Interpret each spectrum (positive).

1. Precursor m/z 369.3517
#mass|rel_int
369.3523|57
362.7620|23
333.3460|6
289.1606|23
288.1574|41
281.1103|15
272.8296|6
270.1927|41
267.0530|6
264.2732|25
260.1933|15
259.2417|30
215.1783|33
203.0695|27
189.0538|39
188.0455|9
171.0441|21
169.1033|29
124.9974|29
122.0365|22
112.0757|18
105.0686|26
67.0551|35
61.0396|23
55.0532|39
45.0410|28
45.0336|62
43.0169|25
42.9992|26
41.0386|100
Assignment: Small ions: 112.0757 C6H10NO+, 45.0336 C2H5O+, 41.0386 C3H5+. Formula: undetermined. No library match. The spectrum may be mixed. Retention 12.8 min. Collision energy 20.

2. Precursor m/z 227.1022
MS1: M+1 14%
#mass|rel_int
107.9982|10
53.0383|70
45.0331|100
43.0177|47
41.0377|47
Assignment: Small ions: 53.0383 C4H5+, 45.0331 C2H5O+, 43.0177 C2H3O+. Formula: undetermined. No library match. Retention 12.8 min. Collision energy 20.

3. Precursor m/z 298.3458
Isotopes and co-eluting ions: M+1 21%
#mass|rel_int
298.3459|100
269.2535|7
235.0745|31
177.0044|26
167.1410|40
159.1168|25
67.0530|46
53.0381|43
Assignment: Tentative composition C20H44N+. Retention 12.8 min. Collision energy 20.

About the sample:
Source: Homo sapiens
MS platform: Bruker TIMS tof MS
Preparation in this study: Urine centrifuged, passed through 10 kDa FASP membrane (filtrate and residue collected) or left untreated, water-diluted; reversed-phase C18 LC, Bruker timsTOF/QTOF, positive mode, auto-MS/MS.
Sample: material: urine; extract: FASP residue (concentrate); chromatography: Reversed phase; Bruker Intensity Solo 1.8 C18-2 (2.1 × 100 mm 1.8 μm 90 Å)
Data set: Evaluation of FASP protocol for a mass spectrometry based multiomics analysis of urine sample
Repository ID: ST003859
